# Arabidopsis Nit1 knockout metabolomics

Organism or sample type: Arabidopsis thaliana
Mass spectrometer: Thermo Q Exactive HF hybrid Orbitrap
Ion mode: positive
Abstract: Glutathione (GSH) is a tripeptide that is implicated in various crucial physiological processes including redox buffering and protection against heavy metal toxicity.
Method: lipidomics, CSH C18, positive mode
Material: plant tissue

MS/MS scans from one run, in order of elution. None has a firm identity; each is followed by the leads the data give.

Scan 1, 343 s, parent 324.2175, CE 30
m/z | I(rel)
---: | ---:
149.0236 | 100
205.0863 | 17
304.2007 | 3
Tentatively Dipentyl phthalate, CCCCCOC(=O)c1ccccc1C(=O)OCCCCC or a related isomer (C18H26O4, [M+NH4]+).
Peak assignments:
- 149.0236 C8H5O3+
Ranked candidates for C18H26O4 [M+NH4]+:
- Dipentyl phthalate, CCCCCOC(=O)c1ccccc1C(=O)OCCCCC 0.10
- not listed 0.90

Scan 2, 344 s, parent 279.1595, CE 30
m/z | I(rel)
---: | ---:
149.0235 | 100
Tentatively Dibutyl phthalate, CCCCOC(=O)c1ccccc1C(=O)OCCCC or a related isomer (C16H22O4, [M+H]+).
Peak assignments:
- 149.0235 C8H5O3+
Ranked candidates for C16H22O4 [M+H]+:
- Dibutyl phthalate, CCCCOC(=O)c1ccccc1C(=O)OCCCC 0.48
- Diisobutyl phthalate, CC(C)COC(=O)c1ccccc1C(=O)OCC(C)C 0.07
- Octyl hydrogen phthalate, CCCCCCCCOC(=O)c1ccccc1C(=O)O 0.06
- not listed 0.39

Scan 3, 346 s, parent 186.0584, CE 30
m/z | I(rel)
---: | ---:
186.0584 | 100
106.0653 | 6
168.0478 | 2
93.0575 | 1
Tentative composition C8H12NO2S+. The call may need more than this one scan.
Peak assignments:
- 93.0575 C6H7N+•
- 106.0653 C7H8N+ (loss of CH4O2S)
- 168.0478 C8H10NOS+ (loss of H2O)
- 186.0584 precursor

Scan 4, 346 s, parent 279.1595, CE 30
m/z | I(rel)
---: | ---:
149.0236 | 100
Tentatively Dibutyl phthalate, CCCCOC(=O)c1ccccc1C(=O)OCCCC or a related isomer (C16H22O4, [M+H]+).
Peak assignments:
- 149.0236 C8H5O3+
Ranked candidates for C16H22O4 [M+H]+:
- Dibutyl phthalate, CCCCOC(=O)c1ccccc1C(=O)OCCCC 0.48
- Diisobutyl phthalate, CC(C)COC(=O)c1ccccc1C(=O)OCC(C)C 0.07
- Octyl hydrogen phthalate, CCCCCCCCOC(=O)c1ccccc1C(=O)O 0.06
- not listed 0.39

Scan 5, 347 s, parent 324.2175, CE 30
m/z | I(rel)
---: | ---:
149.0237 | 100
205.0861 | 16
[M+NH4]+ of C18H26O4; probably Dipentyl phthalate, CCCCCOC(=O)c1ccccc1C(=O)OCCCCC or a near isomer. Likely class: Benzene and substituted derivatives.
Peak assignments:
- 149.0237 C8H5O3+

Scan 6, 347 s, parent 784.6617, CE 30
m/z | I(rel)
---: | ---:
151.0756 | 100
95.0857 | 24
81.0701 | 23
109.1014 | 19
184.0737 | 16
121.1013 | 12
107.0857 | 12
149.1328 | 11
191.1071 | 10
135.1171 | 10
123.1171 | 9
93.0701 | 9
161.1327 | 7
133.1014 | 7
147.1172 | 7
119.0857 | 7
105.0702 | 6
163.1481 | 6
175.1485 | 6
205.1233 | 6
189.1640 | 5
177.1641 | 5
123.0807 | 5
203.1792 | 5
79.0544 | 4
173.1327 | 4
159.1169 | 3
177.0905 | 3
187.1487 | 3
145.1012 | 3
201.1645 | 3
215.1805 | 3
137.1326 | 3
Tentative composition C53H86NO3+.
Peak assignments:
- 81.0701 C6H9+
- 93.0701 C7H9+
- 95.0857 C7H11+
- 105.0702 C8H9+
- 107.0857 C8H11+
- 109.1014 C8H13+
- 119.0857 C9H11+
- 123.0807 C8H11O+
- 123.1171 C9H15+
- 133.1014 C10H13+
- 135.1171 C10H15+
- 147.1172 C11H15+
- 149.1328 C11H17+
- 151.0756 C9H11O2+
- 161.1327 C12H17+
- 163.1481 C12H19+
- 175.1485 C13H19+
- 177.1641 C13H21+
- 189.1640 C14H21+
- 191.1071 C12H15O2+
- 203.1792 C15H23+
- 205.1233 C13H17O2+

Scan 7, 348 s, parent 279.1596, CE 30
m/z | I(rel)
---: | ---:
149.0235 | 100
Tentatively Dibutyl phthalate, CCCCOC(=O)c1ccccc1C(=O)OCCCC or a related isomer (C16H22O4, [M+H]+).
Peak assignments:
- 149.0235 C8H5O3+
Ranked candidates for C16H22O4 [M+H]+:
- Dibutyl phthalate, CCCCOC(=O)c1ccccc1C(=O)OCCCC 0.48
- Diisobutyl phthalate, CC(C)COC(=O)c1ccccc1C(=O)OCC(C)C 0.07
- Octyl hydrogen phthalate, CCCCCCCCOC(=O)c1ccccc1C(=O)O 0.05
- not listed 0.40

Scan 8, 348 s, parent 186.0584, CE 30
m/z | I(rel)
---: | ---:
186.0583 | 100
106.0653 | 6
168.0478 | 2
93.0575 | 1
Tentative composition C8H12NO2S+. The call may need more than this one scan.
Peak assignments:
- 93.0575 C6H7N+•
- 106.0653 C7H8N+ (loss of CH4O2S)
- 168.0478 C8H10NOS+ (loss of H2O)
- 186.0583 precursor

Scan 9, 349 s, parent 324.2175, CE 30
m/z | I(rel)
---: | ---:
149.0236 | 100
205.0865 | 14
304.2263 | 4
Likely formula C18H26O4 ([M+NH4]+, ion C18H30NO4+).
Peak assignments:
- 149.0236 C8H5O3+
Ranked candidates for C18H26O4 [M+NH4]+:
- 1-O-butyl 2-O-hexyl benzene-1,2-dicarboxylate, CCCCCCOC(=O)c1ccccc1C(=O)OCCCC 0.13
- not listed 0.87

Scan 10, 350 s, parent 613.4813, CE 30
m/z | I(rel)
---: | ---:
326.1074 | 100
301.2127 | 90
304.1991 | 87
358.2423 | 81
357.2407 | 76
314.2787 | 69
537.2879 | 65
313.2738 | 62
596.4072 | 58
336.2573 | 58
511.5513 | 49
Tentative composition C37H66NaO5+. A better scan would help confirm this.

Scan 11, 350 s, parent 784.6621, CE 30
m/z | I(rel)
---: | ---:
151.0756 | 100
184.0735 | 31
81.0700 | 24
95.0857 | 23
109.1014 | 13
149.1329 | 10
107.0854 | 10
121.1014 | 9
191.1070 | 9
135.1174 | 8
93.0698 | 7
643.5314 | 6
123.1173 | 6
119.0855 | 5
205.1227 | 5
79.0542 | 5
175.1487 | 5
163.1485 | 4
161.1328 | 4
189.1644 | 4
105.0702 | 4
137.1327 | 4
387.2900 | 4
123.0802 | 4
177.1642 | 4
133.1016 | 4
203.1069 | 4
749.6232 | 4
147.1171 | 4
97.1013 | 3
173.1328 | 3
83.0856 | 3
By mass alone: 151.0756 C9H11O2+, 149.1329 C11H17+, 135.1174 C10H15+, 123.1173 C9H15+, 119.0855 C9H11+, 109.1014 C8H13+, 107.0854 C8H11+, 95.0857 C7H11+, 93.0698 C7H9+, 81.0700 C6H9+.

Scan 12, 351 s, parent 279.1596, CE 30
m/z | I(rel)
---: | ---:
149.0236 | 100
Tentatively Dibutyl phthalate, CCCCOC(=O)c1ccccc1C(=O)OCCCC or a related isomer (C16H22O4, [M+H]+). Likely class: Benzene and substituted derivatives.
Peak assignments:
- 149.0236 C8H5O3+
Ranked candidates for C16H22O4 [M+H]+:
- Dibutyl phthalate, CCCCOC(=O)c1ccccc1C(=O)OCCCC 0.47
- Diisobutyl phthalate, CC(C)COC(=O)c1ccccc1C(=O)OCC(C)C 0.05
- Octyl hydrogen phthalate, CCCCCCCCOC(=O)c1ccccc1C(=O)O 0.04
- not listed 0.44

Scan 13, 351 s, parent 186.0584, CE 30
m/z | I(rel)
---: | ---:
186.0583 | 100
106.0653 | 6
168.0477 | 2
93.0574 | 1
Tentative composition C8H12NO2S+. The call may need more than this one scan.
Peak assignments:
- 93.0574 C6H7N+•
- 106.0653 C7H8N+ (loss of CH4O2S)
- 168.0477 C8H10NOS+ (loss of H2O)
- 186.0583 precursor

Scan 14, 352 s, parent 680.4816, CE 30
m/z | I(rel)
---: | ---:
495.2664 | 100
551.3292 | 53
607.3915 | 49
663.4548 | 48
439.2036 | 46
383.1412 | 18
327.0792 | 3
[M+NH4]+ of C42H63O4P, probably Tris(2,4-di-tert-butylphenyl)phosphate, CC(C)(C)c1ccc(OP(=O)(Oc2ccc(C(C)(C)C)cc2C(C)(C)C)Oc2ccc(C(C)(C)C)cc2C(C)(C)C)c(C(C)(C)C)c1.
Peak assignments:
- 383.1412 C22H24O4P+
- 439.2036 C26H32O4P+
- 495.2664 C30H40O4P+
- 551.3292 C34H48O4P+
- 607.3915 C38H56O4P+ (loss of C4H11N)
- 663.4548 C42H64O4P+ (loss of NH3)
Ranked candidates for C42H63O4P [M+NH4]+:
- Tris(2,4-di-tert-butylphenyl)phosphate, CC(C)(C)c1ccc(OP(=O)(Oc2ccc(C(C)(C)C)cc2C(C)(C)C)Oc2ccc(C(C)(C)C)cc2C(C)(C)C)c(C(C)(C)C)c1 0.71
- tris(3,5-ditert-butylphenyl) phosphate, CC(C)(C)c1cc(OP(=O)(Oc2cc(C(C)(C)C)cc(C(C)(C)C)c2)Oc2cc(C(C)(C)C)cc(C(C)(C)C)c2)cc(C(C)(C)C)c1 0.04
- not listed 0.25

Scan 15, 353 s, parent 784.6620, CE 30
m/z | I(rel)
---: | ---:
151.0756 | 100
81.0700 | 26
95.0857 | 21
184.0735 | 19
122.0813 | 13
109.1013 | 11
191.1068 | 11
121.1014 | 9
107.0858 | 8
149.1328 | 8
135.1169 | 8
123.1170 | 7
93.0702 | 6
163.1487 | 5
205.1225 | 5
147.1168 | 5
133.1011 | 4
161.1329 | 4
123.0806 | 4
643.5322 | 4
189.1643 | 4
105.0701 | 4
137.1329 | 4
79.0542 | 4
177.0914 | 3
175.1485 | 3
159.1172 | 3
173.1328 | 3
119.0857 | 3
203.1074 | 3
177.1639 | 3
Tentative composition C53H86NO3+.
Peak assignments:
- 81.0700 C6H9+
- 93.0702 C7H9+
- 95.0857 C7H11+
- 107.0858 C8H11+
- 109.1013 C8H13+
- 123.0806 C8H11O+
- 123.1170 C9H15+
- 133.1011 C10H13+
- 135.1169 C10H15+
- 147.1168 C11H15+
- 149.1328 C11H17+
- 151.0756 C9H11O2+
- 161.1329 C12H17+
- 163.1487 C12H19+
- 191.1068 C12H15O2+
- 205.1225 C13H17O2+

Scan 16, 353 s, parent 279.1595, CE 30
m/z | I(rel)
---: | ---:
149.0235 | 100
Tentatively Dibutyl phthalate, CCCCOC(=O)c1ccccc1C(=O)OCCCC or a related isomer (C16H22O4, [M+H]+).
Peak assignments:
- 149.0235 C8H5O3+
Ranked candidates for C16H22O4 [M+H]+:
- Dibutyl phthalate, CCCCOC(=O)c1ccccc1C(=O)OCCCC 0.48
- Diisobutyl phthalate, CC(C)COC(=O)c1ccccc1C(=O)OCC(C)C 0.07
- Octyl hydrogen phthalate, CCCCCCCCOC(=O)c1ccccc1C(=O)O 0.05
- Butyl isobutyl phthalate, CCCCOC(=O)c1ccccc1C(=O)OCC(C)C 0.03
- not listed 0.37
